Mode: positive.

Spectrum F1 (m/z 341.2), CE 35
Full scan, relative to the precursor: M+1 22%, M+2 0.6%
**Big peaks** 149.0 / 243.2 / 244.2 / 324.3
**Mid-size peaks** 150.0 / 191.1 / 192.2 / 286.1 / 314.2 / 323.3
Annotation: Composition C22H29O3+; not identified further. Another ion of the same compound would help confirm this. RT = 4717 s

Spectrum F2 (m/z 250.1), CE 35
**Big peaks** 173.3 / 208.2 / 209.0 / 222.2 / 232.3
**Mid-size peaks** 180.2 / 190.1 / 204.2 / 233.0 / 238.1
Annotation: Best ion formula, uncertain: C14H20NO3+. The call may need more than this one scan. The spectrum may be mixed. RT = 4739 s

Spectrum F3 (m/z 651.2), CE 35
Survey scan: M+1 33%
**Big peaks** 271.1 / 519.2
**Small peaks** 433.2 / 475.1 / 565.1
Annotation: Composition C29H31O17+; not identified further. A better scan would help confirm this. RT = 4724 s

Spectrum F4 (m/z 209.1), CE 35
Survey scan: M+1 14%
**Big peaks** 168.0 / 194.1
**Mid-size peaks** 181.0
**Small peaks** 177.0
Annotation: Composition C12H17O3+; not identified further. A better scan would help confirm this. RT = 4734 s

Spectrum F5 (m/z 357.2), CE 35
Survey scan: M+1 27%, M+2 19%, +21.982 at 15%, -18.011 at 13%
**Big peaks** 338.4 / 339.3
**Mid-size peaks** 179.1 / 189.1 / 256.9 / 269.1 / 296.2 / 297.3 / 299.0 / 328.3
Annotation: Best ion formula, uncertain: C22H29O4+. The call may need more than this one scan. RT = 4722 s

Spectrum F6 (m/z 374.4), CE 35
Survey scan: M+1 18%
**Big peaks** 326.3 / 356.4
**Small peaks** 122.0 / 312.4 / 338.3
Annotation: Composition C22H48NO3+; not identified further. A better scan would help confirm this. RT = 4745 s

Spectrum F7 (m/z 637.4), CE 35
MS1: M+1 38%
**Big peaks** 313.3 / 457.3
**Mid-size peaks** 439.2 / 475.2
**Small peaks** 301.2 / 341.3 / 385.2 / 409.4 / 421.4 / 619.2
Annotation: Best ion formula, uncertain: C31H57O13+. A better scan would help confirm this. RT = 4756 s

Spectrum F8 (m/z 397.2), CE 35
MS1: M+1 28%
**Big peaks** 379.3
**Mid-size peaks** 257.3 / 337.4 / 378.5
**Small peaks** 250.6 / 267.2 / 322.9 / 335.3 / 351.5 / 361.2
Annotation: Composition C22H30KO4+; not identified further. Another ion of the same compound would help confirm this. RT = 4724 s

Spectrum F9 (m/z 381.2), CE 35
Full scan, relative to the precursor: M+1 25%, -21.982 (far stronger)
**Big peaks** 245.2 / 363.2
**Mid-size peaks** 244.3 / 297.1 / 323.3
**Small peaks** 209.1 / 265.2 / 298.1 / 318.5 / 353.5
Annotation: Composition C22H30NaO4+; not identified further. Another ion of the same compound would help confirm this. RT = 4718 s

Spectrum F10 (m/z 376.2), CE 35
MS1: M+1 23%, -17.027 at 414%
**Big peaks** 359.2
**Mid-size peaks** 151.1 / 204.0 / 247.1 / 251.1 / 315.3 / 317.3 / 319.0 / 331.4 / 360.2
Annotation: Composition C22H34NO4+; not identified further. Another ion of the same compound would help confirm this. RT = 4718 s

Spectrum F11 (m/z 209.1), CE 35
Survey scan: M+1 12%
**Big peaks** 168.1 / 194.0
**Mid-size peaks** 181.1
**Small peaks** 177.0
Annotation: Composition C12H17O3+; not identified further. A better scan would help confirm this. RT = 4736 s

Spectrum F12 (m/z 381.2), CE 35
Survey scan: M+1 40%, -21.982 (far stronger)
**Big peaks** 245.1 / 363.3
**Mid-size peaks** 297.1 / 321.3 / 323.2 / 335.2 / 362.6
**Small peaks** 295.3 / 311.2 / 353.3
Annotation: Composition C22H30NaO4+; not identified further. Another ion of the same compound would help confirm this. RT = 4714 s

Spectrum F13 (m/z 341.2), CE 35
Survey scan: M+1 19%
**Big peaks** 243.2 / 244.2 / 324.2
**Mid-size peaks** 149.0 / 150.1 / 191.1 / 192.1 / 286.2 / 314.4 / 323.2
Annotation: Composition C22H29O3+; not identified further. Another ion of the same compound would help confirm this. RT = 4716 s

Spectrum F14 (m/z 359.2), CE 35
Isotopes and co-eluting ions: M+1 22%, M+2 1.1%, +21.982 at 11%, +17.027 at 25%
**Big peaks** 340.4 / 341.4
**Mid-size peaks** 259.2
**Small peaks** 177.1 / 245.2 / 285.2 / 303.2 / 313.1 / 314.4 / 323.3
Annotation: Composition C22H31O4+; not identified further. A better scan would help confirm this. RT = 4740 s

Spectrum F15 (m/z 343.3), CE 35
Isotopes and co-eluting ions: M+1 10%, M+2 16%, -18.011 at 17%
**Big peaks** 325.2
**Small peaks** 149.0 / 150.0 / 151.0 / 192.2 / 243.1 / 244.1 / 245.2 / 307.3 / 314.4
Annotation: Best ion formula, uncertain: C20H39O2S+. The call may need more than this one scan. RT = 4732 s

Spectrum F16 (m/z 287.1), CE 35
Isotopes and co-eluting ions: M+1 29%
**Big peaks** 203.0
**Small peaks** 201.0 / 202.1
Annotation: Composition C16H15O5+; not identified further. A better scan would help confirm this. RT = 4726 s

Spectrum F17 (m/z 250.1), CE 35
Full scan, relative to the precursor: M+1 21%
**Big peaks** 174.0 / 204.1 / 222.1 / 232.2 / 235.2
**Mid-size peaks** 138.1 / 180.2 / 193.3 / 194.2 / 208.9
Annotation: Best ion formula, uncertain: C14H20NO3+. Another ion of the same compound would help confirm this. RT = 4735 s

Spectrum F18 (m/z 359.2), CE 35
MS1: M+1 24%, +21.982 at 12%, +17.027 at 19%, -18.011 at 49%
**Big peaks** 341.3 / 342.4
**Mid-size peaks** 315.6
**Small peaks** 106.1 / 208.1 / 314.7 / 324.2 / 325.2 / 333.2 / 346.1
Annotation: Composition C22H31O4+; not identified further. A better scan would help confirm this. RT = 4747 s

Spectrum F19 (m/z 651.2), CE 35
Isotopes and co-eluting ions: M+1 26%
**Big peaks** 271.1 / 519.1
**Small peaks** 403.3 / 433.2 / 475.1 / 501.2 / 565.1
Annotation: Composition C29H31O17+; not identified further. A better scan would help confirm this. RT = 4727 s

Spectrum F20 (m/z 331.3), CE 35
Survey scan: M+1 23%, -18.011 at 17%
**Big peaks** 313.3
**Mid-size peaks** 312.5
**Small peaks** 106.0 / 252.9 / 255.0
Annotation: Best ion formula, uncertain: C19H39O4+. A better scan would help confirm this. RT = 4756 s

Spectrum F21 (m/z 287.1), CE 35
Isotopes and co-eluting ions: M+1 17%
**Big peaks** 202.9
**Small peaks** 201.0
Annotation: Composition C16H15O5+; not identified further. A better scan would help confirm this. RT = 4728 s

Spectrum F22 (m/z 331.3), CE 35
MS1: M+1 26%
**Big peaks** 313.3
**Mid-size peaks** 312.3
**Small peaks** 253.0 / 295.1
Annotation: Best ion formula, uncertain: C19H39O4+. A better scan would help confirm this. RT = 4754 s

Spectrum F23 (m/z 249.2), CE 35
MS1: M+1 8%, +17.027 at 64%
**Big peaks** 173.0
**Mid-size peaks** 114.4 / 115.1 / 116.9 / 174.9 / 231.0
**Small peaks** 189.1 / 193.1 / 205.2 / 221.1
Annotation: Best ion formula, uncertain: C13H29O4+. The call may need more than this one scan. RT = 4743 s

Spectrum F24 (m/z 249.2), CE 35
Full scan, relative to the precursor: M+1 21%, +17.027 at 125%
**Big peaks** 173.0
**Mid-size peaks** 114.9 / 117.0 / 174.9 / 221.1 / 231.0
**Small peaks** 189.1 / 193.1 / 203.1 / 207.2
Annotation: Best ion formula, uncertain: C13H29O4+. The call may need more than this one scan. RT = 4745 s

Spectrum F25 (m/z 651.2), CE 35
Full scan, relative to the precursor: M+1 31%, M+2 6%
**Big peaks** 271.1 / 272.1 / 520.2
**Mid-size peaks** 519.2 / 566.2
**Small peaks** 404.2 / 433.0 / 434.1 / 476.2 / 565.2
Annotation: Composition C29H31O17+; not identified further. A better scan would help confirm this. RT = 4732 s

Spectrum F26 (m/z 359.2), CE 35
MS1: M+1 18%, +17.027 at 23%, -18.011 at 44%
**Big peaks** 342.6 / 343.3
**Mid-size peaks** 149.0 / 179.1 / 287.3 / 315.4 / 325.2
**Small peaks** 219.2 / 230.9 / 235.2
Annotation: Composition C22H31O4+; not identified further. A better scan would help confirm this. RT = 4729 s

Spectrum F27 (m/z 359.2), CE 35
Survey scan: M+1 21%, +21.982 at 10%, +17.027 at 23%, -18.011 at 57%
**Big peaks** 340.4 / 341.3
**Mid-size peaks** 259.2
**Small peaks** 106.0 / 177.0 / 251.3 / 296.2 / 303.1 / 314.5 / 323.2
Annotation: Composition C22H31O4+; not identified further. A better scan would help confirm this. RT = 4744 s

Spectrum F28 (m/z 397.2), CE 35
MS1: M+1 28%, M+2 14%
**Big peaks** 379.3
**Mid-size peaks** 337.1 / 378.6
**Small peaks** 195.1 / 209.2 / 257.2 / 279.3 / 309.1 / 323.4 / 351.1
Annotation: Composition C22H30KO4+; not identified further. Another ion of the same compound would help confirm this. RT = 4720 s

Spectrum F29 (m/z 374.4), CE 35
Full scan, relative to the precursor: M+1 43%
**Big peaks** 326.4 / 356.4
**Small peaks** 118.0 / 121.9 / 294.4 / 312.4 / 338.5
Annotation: Composition C22H48NO3+; not identified further. A better scan would help confirm this. RT = 4743 s

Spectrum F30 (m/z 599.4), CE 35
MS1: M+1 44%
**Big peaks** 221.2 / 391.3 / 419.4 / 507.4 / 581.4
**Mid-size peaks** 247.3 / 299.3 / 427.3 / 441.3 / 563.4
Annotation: Best ion formula, uncertain: C40H55O4+. The call may need more than this one scan. RT = 4739 s

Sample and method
Listed for the study as a whole: Petroselinum crispum, blank sample
MS platform: LTQ-FT (Thermo Fisher Scientific)
Sample: tissue: shoot; cultivar: Paramount; organism: Petroselinum crispum; treatment: greenhouse grown, 15N labeled
Data set: LC-MS analysis of parsley
